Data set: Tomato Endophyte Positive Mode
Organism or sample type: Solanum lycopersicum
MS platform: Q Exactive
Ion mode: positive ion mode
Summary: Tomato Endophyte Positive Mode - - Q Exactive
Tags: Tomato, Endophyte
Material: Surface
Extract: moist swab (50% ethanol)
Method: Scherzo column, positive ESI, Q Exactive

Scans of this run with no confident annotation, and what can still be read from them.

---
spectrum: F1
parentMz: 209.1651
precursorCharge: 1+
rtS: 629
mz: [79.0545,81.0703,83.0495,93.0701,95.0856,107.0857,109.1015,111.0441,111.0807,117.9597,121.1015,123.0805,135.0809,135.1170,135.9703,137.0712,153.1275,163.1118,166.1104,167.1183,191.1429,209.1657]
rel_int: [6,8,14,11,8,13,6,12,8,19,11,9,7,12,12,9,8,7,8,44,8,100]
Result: Ion formula probably C12H21N2O+. Another ion of the same compound would help confirm this.
Peak assignments: 79.0545 C6H7+; 81.0703 C6H9+; 83.0495 C5H7O+; 93.0701 C7H9+; 95.0856 C7H11+; 107.0857 C8H11+; 109.1015 C8H13+; 111.0807 C7H11O+ loss of C5H10N2; 121.1015 C9H13+ loss of C3H8N2O; 123.0805 C8H11O+ loss of C4H10N2; 135.0809 C9H11O+ loss of C3H10N2; 135.1170 C10H15+ loss of C2H6N2O; 137.0712 C7H9N2O+ loss of C5H12; 153.1275 C10H17O+ loss of C2H4N2; 163.1118 C11H15O+ loss of CH6N2; 166.1104 C9H14N2O+•; 167.1183 C9H15N2O+ loss of C3H6; 209.1657 C12H21N2O+ (precursor)

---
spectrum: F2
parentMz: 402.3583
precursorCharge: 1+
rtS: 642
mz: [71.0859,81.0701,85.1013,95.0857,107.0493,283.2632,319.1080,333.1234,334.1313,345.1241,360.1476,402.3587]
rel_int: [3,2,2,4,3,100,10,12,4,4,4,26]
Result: Ranked ion formulas (unconfirmed): C23H48NO4+, score 0.44.

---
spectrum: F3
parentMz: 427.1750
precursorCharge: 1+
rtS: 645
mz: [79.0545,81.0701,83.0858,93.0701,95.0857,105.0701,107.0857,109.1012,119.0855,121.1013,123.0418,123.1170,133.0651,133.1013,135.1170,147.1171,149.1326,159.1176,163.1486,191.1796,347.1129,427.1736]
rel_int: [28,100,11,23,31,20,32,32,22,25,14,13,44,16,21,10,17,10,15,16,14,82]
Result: Ion formula probably C24H27O7+.
Peak assignments: 79.0545 C6H7+; 81.0701 C6H9+; 83.0858 C6H11+; 93.0701 C7H9+; 95.0857 C7H11+; 105.0701 C8H9+; 107.0857 C8H11+; 109.1012 C8H13+; 119.0855 C9H11+; 121.1013 C9H13+; 123.1170 C9H15+; 133.0651 C9H9O+; 133.1013 C10H13+; 135.1170 C10H15+; 147.1171 C11H15+; 149.1326 C11H17+; 159.1176 C12H15+; 163.1486 C12H19+; 347.1129 C18H19O7+ loss of C6H8; 427.1736 C24H27O7+ (precursor)

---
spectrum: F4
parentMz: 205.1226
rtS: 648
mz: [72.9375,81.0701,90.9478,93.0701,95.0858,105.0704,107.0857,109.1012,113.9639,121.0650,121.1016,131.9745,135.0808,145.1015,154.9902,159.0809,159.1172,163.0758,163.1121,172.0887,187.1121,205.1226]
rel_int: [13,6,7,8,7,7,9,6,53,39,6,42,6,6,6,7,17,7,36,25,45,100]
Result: The ion is C13H17O2+.
Peak assignments: 81.0701 C6H9+; 93.0701 C7H9+; 95.0858 C7H11+; 105.0704 C8H9+; 107.0857 C8H11+ loss of C5H6O2; 109.1012 C8H13+ loss of C5H4O2; 121.0650 C8H9O+ loss of C5H8O; 121.1016 C9H13+ loss of C4H4O2; 135.0808 C9H11O+ loss of C4H6O; 145.1015 C11H13+ loss of C2H4O2; 159.0809 C11H11O+ loss of C2H6O; 159.1172 C12H15+ loss of CH2O2; 163.0758 C10H11O2+ loss of C3H6; 163.1121 C11H15O+ loss of C2H2O; 172.0887 C12H12O+•; 187.1121 C13H15O+ loss of H2O; 205.1226 C13H17O2+ (precursor)

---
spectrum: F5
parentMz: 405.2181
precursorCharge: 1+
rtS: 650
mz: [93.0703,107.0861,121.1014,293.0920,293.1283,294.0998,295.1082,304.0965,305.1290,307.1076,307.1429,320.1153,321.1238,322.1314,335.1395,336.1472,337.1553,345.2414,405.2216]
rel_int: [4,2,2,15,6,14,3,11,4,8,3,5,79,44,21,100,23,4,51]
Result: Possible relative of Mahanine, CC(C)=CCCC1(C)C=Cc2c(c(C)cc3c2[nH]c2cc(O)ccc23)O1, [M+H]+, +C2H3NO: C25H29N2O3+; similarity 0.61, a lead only. Ranked ion formulas (unconfirmed): C25H29N2O3+, score 0.39. Losses from the precursor: C5H8 to 337.1553.

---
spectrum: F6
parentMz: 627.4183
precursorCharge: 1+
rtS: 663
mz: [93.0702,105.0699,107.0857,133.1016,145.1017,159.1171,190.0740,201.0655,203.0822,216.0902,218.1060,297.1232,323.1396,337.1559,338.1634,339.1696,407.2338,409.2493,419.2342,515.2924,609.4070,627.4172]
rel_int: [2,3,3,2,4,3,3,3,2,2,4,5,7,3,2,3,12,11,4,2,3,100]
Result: Losses from the precursor: H2O to 609.4070. Small ions: 159.1171 C12H15+, 145.1017 C11H13+, 133.1016 C10H13+, 107.0857 C8H11+, 105.0699 C8H9+, 93.0702 C7H9+.

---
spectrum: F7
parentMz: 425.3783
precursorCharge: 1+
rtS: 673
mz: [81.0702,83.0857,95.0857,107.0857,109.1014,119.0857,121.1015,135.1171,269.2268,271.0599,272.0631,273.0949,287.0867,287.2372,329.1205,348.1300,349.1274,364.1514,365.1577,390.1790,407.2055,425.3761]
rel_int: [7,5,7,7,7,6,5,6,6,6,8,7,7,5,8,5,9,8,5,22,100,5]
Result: Ion formula probably C30H49O+.

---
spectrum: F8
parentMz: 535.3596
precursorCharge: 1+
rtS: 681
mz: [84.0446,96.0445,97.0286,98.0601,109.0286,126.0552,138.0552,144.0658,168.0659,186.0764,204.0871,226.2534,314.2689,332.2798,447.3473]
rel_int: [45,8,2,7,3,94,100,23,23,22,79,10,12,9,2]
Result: Ion formula probably C26H51N2O9+.
Peak assignments: 84.0446 C4H6NO+; 96.0445 C5H6NO+; 98.0601 C5H8NO+; 126.0552 C6H8NO2+; 138.0552 C7H8NO2+; 144.0658 C6H10NO3+; 168.0659 C8H10NO3+; 186.0764 C8H12NO4+; 204.0871 C8H14NO5+; 226.2534 C15H32N+; 314.2689 C18H36NO3+; 332.2798 C18H38NO4+

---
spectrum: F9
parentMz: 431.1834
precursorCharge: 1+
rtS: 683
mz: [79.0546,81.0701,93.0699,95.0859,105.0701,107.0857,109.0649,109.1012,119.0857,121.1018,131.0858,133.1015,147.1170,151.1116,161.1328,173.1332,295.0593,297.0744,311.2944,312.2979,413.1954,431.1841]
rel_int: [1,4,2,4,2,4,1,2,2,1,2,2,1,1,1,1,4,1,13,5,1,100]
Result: Small ions: 173.1332 C13H17+, 161.1328 C12H17+, 147.1170 C11H15+, 133.1015 C10H13+, 131.0858 C10H11+, 121.1018 C9H13+, 119.0857 C9H11+, 109.1012 C8H13+, 109.0649 C7H9O+, 107.0857 C8H11+, 105.0701 C8H9+, 95.0859 C7H11+, 93.0699 C7H9+, 81.0701 C6H9+, 79.0546 C6H7+.

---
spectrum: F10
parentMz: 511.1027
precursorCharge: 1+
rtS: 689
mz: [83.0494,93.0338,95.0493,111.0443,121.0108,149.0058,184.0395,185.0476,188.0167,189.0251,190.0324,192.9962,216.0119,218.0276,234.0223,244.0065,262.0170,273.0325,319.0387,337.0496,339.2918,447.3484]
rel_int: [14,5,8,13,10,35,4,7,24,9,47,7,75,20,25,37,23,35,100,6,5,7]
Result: Small ions: 111.0443 C6H7O2+, 95.0493 C6H7O+, 83.0494 C5H7O+.

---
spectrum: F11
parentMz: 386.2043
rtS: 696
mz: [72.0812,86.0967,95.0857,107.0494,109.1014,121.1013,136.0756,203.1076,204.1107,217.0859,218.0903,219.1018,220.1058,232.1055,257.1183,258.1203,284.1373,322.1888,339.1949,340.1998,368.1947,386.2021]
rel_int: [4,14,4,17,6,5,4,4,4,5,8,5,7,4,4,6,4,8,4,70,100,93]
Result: Losses from the precursor: H2O to 368.1947, CH2O2 to 340.1998. Small ions: 121.1013 C9H13+, 109.1014 C8H13+, 107.0494 C7H7O+, 86.0967 C5H12N+.

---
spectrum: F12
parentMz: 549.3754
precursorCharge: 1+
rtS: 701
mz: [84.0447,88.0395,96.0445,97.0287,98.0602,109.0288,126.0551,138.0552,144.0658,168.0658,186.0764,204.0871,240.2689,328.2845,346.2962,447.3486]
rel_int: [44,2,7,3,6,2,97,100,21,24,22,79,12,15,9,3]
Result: Ion formula probably C27H53N2O9+.
Peak assignments: 84.0447 C4H6NO+; 96.0445 C5H6NO+; 98.0602 C5H8NO+; 126.0551 C6H8NO2+; 138.0552 C7H8NO2+; 144.0658 C6H10NO3+; 168.0658 C8H10NO3+; 186.0764 C8H12NO4+; 204.0871 C8H14NO5+; 240.2689 C16H34N+; 328.2845 C19H38NO3+; 346.2962 C19H40NO4+

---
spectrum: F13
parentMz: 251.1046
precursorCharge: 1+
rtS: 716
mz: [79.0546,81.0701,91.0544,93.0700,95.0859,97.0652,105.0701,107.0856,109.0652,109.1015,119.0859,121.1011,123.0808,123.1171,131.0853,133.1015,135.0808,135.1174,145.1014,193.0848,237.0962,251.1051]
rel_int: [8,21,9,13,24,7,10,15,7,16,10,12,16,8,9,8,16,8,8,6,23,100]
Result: Small ions: 145.1014 C11H13+, 135.0808 C9H11O+, 133.1015 C10H13+, 131.0853 C10H11+, 123.1171 C9H15+, 123.0808 C8H11O+, 121.1011 C9H13+, 119.0859 C9H11+, 109.1015 C8H13+, 109.0652 C7H9O+, 107.0856 C8H11+, 105.0701 C8H9+, 97.0652 C6H9O+, 95.0859 C7H11+, 93.0700 C7H9+, 91.0544 C7H7+, 81.0701 C6H9+, 79.0546 C6H7+. Possible markers: 91.0544 (benzyl or tropylium).

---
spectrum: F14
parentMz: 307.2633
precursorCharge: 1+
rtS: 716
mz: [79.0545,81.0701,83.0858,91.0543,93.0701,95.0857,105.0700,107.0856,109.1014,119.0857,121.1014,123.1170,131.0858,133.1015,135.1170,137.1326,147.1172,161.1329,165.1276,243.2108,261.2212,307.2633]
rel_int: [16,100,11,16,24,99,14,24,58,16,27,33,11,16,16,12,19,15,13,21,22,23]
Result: Likely formula C20H34O2 ([M+H]+, ion C20H35O2+). Likely class: Fatty Acyls.
Peak assignments: 79.0545 C6H7+; 81.0701 C6H9+; 83.0858 C6H11+; 91.0543 C7H7+; 93.0701 C7H9+; 95.0857 C7H11+; 105.0700 C8H9+; 107.0856 C8H11+; 109.1014 C8H13+; 119.0857 C9H11+; 121.1014 C9H13+; 123.1170 C9H15+; 131.0858 C10H11+; 133.1015 C10H13+; 135.1170 C10H15+; 137.1326 C10H17+; 147.1172 C11H15+; 161.1329 C12H17+; 165.1276 C11H17O+; 243.2108 C18H27+ loss of C2H8O2; 261.2212 C18H29O+ loss of C2H6O; 307.2633 C20H35O2+ (precursor)

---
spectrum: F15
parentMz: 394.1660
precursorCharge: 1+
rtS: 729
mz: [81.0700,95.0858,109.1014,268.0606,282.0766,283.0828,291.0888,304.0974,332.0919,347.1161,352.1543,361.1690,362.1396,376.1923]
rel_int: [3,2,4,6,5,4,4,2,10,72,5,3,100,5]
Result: Ion formula probably C23H24NO5+.
Peak assignments: 268.0606 C15H10NO4+; 282.0766 C16H12NO4+; 332.0919 C20H14NO4+ loss of C3H10O; 347.1161 C21H17NO4+•; 352.1543 C21H22NO4+ loss of C2H2O; 362.1396 C22H20NO4+ loss of CH4O

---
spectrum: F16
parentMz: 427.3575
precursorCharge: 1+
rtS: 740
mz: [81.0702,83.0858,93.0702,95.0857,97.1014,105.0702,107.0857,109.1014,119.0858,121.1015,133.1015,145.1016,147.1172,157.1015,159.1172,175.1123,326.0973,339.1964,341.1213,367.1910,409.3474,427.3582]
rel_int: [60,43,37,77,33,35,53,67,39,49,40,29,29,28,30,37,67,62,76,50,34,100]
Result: Likely formula C29H46O2 ([M+H]+, ion C29H47O2+).
Peak assignments: 81.0702 C6H9+; 83.0858 C6H11+; 93.0702 C7H9+; 95.0857 C7H11+; 97.1014 C7H13+; 105.0702 C8H9+; 107.0857 C8H11+; 109.1014 C8H13+; 119.0858 C9H11+; 121.1015 C9H13+; 133.1015 C10H13+; 145.1016 C11H13+; 147.1172 C11H15+; 157.1015 C12H13+; 159.1172 C12H15+; 175.1123 C12H15O+; 409.3474 C29H45O+ loss of H2O; 427.3582 C29H47O2+ (precursor)

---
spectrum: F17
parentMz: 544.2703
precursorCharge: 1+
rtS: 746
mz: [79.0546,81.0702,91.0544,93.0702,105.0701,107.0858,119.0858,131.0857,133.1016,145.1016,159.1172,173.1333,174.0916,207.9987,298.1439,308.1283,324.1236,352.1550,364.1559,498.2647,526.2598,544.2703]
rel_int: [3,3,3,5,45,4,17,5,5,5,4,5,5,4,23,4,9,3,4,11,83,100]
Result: Ranked ion formulas (unconfirmed): C33H38NO6+, score 0.83; C28H43NNaO6S+, score 0.10. If C33H38NO6+: assigned ions: 526.2598 C33H36NO5+, 498.2647 C32H36NO4+, 364.1559 C22H22NO4+, 324.1236 C19H18NO4+, 308.1283 C19H18NO3+, 298.1439 C18H20NO3+, 174.0916 C11H12NO+, 173.1333 C13H17+, 159.1172 C12H15+, 145.1016 C11H13+, 133.1016 C10H13+, 131.0857 C10H11+, 119.0858 C9H11+, 107.0858 C8H11+, 105.0701 C8H9+, 93.0702 C7H9+. Losses from the precursor: H2O to 526.2598, CH2O2 to 498.2647.

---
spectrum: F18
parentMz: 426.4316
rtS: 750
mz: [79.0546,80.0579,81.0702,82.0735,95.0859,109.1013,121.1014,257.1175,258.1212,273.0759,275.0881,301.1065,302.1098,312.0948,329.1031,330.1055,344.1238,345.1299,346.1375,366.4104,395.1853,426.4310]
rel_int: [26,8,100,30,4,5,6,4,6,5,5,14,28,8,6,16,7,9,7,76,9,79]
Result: Ranked ion formulas (unconfirmed): C27H56NO2+, score 0.22. Losses from the precursor: C2H4O2 to 366.4104. Small ions: 121.1014 C9H13+, 109.1013 C8H13+, 81.0702 C6H9+, 79.0546 C6H7+.

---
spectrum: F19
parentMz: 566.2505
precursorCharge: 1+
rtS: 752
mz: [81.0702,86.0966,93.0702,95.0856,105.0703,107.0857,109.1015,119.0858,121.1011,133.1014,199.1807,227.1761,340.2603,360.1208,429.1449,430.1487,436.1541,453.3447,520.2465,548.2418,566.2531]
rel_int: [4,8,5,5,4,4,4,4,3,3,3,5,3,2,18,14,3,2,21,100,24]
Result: Ranked ion formulas (unconfirmed): C30H36N3O8+, score 0.71; C31H40N3O3S2+, score 0.12. If right, neutral C30H35N3O8, [M+H]+. If C30H36N3O8+: assigned ions: 548.2418 C30H34N3O7+, 520.2465 C29H34N3O6+, 430.1487 C22H24NO8+, 227.1761 C12H23N2O2+, 105.0703 C8H9+, 95.0856 C7H11+, 93.0702 C7H9+, 86.0966 C5H12N+. Losses from the precursor: H2O to 548.2418, CH2O2 to 520.2465.

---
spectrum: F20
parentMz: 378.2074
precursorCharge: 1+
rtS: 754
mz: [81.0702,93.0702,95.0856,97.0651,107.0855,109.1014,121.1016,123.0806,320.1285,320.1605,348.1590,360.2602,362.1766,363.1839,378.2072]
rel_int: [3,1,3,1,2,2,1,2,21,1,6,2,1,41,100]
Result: Ranked ion formulas (unconfirmed): C24H28NO3+, score 0.55. If C24H28NO3+: fragment formulas: 348.1590 C22H22NO3+, 320.1285 C20H18NO3+, 109.1014 C8H13+, 107.0855 C8H11+, 95.0856 C7H11+, 81.0702 C6H9+.

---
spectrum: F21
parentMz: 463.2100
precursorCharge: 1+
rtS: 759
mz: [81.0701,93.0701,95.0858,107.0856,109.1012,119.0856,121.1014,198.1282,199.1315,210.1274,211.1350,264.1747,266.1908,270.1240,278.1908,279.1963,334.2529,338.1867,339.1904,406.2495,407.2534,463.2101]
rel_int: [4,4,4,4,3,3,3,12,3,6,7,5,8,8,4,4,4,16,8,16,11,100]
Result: Small ions: 121.1014 C9H13+, 119.0856 C9H11+, 109.1012 C8H13+, 107.0856 C8H11+, 95.0858 C7H11+, 93.0701 C7H9+, 81.0701 C6H9+.

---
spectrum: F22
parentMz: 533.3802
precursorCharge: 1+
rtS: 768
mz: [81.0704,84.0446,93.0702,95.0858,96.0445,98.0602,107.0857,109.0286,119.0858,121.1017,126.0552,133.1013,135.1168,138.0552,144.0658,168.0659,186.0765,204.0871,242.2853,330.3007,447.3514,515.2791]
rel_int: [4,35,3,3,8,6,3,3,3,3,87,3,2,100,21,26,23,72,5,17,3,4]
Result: [M+H]+ of C27H52N2O8; a weak lead is Deinococcucin A, CCCCCCCCCCCCCCCCNC(=O)C(O)COC1OC(CO)C(O)C(O)C1NC(C)=O or something close to it. Likely class: Organooxygen compounds.
Candidates for C27H52N2O8 [M+H]+, with the chance of each: Deinococcucin A, CCCCCCCCCCCCCCCCNC(=O)C(O)COC1OC(CO)C(O)C(O)C1NC(C)=O, p=57%; not listed, p=43%
Peak assignments: 84.0446 C4H6NO+; 96.0445 C5H6NO+; 98.0602 C5H8NO+; 126.0552 C6H8NO2+; 138.0552 C7H8NO2+; 144.0658 C6H10NO3+; 168.0659 C8H10NO3+; 186.0765 C8H12NO4+; 204.0871 C8H14NO5+; 242.2853 C16H36N+; 330.3007 C19H40NO3+
